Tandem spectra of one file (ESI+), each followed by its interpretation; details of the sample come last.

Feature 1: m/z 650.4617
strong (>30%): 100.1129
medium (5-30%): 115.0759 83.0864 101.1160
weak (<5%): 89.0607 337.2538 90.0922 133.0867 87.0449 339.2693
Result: Ranked ion formulas (unconfirmed): C37H64NO8+, score 0.71. Assuming C37H64NO8+: main product ions: 115.0759 C6H11O2+, 100.1129 C6H14N+, 83.0864 C6H11+. Eluted at 15.5 min.

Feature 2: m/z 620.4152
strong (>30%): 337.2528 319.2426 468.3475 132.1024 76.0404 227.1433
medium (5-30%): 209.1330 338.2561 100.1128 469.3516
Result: Tentative composition C35H58NO8+. Confidence 0.84. Eluted at 15.5 min.
Peaks:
76.0404: C2H6NO2+
100.1128: C6H14N+
132.1024: C6H14NO2+
209.1330: C16H17+
227.1433: C16H19O+
319.2426: C24H31+
337.2528: C24H33O+
468.3475: C30H46NO3+

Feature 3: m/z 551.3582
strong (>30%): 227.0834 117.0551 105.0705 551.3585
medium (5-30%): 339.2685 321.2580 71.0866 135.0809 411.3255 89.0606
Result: Tentative composition C31H51O8+. Another ion of the same compound would help confirm this. Confidence 0.79. Eluted at 15.5 min.
Peaks:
71.0866: C5H11+
105.0705: C8H9+
117.0551: C5H9O3+
135.0809: C9H11O+
339.2685: C24H35O+
411.3255: C28H43O2+
551.3585: C31H51O8+ precursor

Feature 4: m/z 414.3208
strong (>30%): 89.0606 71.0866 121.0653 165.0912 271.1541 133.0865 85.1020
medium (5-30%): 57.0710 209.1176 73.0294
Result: Tentatively nonoxynol 4, CCCCCCCCCc1ccc(OCCOCCOCCOCCO)cc1 or a related isomer (C23H40O5, [M+NH4]+). Confidence 0.51. Eluted at 15.5 min.
Peaks:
57.0710: C4H9+
71.0866: C5H11+
73.0294: C3H5O2+
85.1020: C6H13+
121.0653: C8H9O+
165.0912: C10H13O2+
209.1176: C12H17O3+
271.1541: C14H23O5+
Chance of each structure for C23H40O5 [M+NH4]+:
CCCCCCC(C)(C)c1ccc(OCCOCCOCCOCCO)cc1, p=30%
nonoxynol 4, CCCCCCCCCc1ccc(OCCOCCOCCOCCO)cc1, p=15%
not listed, p=55%

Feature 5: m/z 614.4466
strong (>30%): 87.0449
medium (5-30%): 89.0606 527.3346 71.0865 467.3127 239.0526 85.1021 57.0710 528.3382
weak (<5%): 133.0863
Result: Tentatively CCCCCCCCCCOCCOCCOCCOCCOCCOCCOCCOCCOCCOC(C)=O or a related isomer (C30H60O11, [M+NH4]+). Confidence 0.52. Eluted at 15.5 min.
Peaks:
57.0710: C4H9+
71.0865: C5H11+
85.1021: C6H13+
87.0449: C4H7O2+
89.0606: C4H9O2+
133.0863: C6H13O3+
Chance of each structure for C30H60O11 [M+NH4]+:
CCCCCCCCCCOCCOCCOCCOCCOCCOCCOCCOCCOCCOC(C)=O, p=52%
CCCCCCCCCCOCCOCCOCCOCCOCCOCCOCCOCCOCCC(=O)OC, p=4%
not listed, p=44%

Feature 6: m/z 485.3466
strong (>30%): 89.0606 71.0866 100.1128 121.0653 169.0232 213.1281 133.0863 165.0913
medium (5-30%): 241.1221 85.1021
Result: Tentatively CCCCCCCCCc1ccc(OCCOCCOCCOCCOCCOCCO)cc1 or a related isomer (C27H48O7, [M+H]+). Likely class: Phenol ethers. This scan alone may not settle the call. Confidence 0.52. Eluted at 15.5 min.
Peaks:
71.0866: C5H11+
85.1021: C6H13+
121.0653: C8H9O+
165.0913: C10H13O2+
213.1281: C15H17O+
241.1221: C16H17O2+
Chance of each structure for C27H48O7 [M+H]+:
CCCCCCCCCc1ccc(OCCOCCOCCOCCOCCOCCO)cc1, p=29%
CCCCCCC(C)(C)c1ccc(OCCOCCOCCOCCOCCOCCO)cc1, p=11%
CCC(C)CCC(CC)c1ccc(OCCOCCOCCOCCOCCOCCO)cc1, p=3%
not listed, p=57%

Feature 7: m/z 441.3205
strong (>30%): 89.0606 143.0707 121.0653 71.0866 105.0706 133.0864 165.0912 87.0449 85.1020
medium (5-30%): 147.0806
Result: Tentatively CCCCCCCCCc1ccc(OCCOCCOCCOCCOCCO)cc1 or a related isomer (C25H44O6, [M+H]+). Likely class: Phenol ethers. Confidence 0.52. Eluted at 15.5 min.
Peaks:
71.0866: C5H11+
85.1020: C6H13+
87.0449: C4H7O2+
105.0706: C8H9+
121.0653: C8H9O+
147.0806: C10H11O+
165.0912: C10H13O2+
Chance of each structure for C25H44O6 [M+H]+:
CCCCCCCCCc1ccc(OCCOCCOCCOCCOCCO)cc1, p=41%
not listed, p=59%

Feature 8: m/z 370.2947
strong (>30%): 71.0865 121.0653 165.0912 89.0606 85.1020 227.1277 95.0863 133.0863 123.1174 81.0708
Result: Ion C21H40NO4+, likely [M+NH4]+ of C21H36O4; structure open. This scan alone may not settle the call. Confidence 0.88. Eluted at 15.5 min.
Peaks:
71.0865: C5H11+
81.0708: C6H9+
85.1020: C6H13+
95.0863: C7H11+
121.0653: C8H9O+
123.1174: C9H15+
165.0912: C10H13O2+
227.1277: C12H19O4+

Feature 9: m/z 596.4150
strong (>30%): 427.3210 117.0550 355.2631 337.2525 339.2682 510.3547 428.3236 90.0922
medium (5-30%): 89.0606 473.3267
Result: Tentative composition C33H58NO8+. Confidence 0.75. Eluted at 15.5 min.
Peaks:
117.0550: C5H9O3+
510.3547: C29H50O7+•

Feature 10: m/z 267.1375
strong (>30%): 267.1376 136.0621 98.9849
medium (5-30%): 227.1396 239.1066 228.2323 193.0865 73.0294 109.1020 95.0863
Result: Losses from the precursor: C2H4 to 239.1066. By mass alone: 136.0621 C5H6N5+, 109.1020 C8H13+, 95.0863 C7H11+, 73.0294 C3H5O2+. Often a marker: 136.0621 (protonated adenine); isomers are possible. Eluted at 15.5 min.

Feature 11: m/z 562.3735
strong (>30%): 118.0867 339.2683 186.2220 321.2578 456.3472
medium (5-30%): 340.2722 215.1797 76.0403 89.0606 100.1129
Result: Tentative composition C32H52NO7+. Another ion of the same compound would help confirm this. Confidence 0.62. Eluted at 15.5 min.
Peaks:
76.0403: C2H6NO2+
100.1129: C6H14N+
118.0867: C5H12NO2+
186.2220: C12H28N+
215.1797: C16H23+
321.2578: C24H33+
339.2683: C24H35O+
456.3472: C29H46NO3+

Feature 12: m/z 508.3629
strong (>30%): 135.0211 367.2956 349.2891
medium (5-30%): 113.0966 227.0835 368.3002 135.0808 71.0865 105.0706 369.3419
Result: Tentative composition C29H50NO6+. Eluted at 15.5 min.

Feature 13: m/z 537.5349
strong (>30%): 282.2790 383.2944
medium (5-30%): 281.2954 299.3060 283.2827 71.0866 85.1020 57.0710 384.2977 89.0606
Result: Ion C34H69N2O2+, likely [M+H]+ of C34H68N2O2; structure open. Confidence 0.80. Eluted at 15.5 min.
Peaks:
71.0866: C5H11+
85.1020: C6H13+
281.2954: C18H37N2+
282.2790: C18H36NO+
299.3060: C18H39N2O+
Chance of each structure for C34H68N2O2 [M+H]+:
N-[2-(hexadecanoylamino)ethyl]hexadecanamide, CCCCCCCCCCCCCCCC(=O)NCCNC(=O)CCCCCCCCCCCCCCC, p=29%
2-hexyl-N-[2-(2-hexyldecanoylamino)ethyl]decanamide, CCCCCCCCC(CCCCCC)C(=O)NCCNC(=O)C(CCCCCC)CCCCCCCC, p=9%
2-[2-(hexadecanoylamino)ethyl]hexadecanamide, CCCCCCCCCCCCCCCC(=O)NCCC(CCCCCCCCCCCCCC)C(N)=O, p=3%
not listed, p=59%

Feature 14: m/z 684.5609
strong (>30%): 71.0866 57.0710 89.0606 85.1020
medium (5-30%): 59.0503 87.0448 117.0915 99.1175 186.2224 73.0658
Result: Ion C36H78NO10+, likely [M+NH4]+ of C36H74O10; structure open. Likely class: Organooxygen compounds. Confidence 0.98. Eluted at 15.5 min.
Peaks:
71.0866: C5H11+
73.0658: C4H9O+
85.1020: C6H13+
87.0448: C4H7O2+
99.1175: C7H15+
117.0915: C6H13O2+
186.2224: C12H28N+
Chance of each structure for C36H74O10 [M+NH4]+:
CCCCCCCCCCCCOCC(C)OCC(C)OCC(C)OCC(C)OCC(C)OCC(C)OCCOCCOCCO, p=23%
CCCCCCCCCCCCCCCCCCOCCOCCOCCOCCOCCOCCOCCOCCOCCO, p=6%
CCCCCCCCCCCCCCOCC(C)OCC(C)OCC(C)OCC(C)OCCOCCOCCOCCOCCO, p=4%
not listed, p=67%

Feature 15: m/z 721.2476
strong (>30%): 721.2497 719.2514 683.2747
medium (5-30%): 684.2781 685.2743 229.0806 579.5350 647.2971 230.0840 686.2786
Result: Losses from the precursor: HCl to 685.2743. Eluted at 15.5 min.

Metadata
Species: Fusarium fujikuroi
Mass spectrometer: Q Exactive
Run details: treatment: unconditioned medium control; material: culture extract; medium: high-nitrogen ICI medium (60 mM NH4NO3)
Data set: Fusarium
MassIVE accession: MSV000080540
